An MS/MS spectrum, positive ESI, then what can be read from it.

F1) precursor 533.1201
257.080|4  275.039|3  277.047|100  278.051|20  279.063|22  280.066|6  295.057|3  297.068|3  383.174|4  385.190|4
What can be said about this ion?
Ranked ion formulas (unconfirmed): C28H25N2O5S2+, score 0.09. It comes off at 243 s.

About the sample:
Species: Acinonyx jubatus
Mass spectrometer: maXis
Preparation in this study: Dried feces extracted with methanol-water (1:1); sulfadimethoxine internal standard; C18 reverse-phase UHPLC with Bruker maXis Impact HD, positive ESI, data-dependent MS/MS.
Health: healthy
Method: C18 positive ESI maXis
Material: feces
Treatment: original diet (Special Beef)
Data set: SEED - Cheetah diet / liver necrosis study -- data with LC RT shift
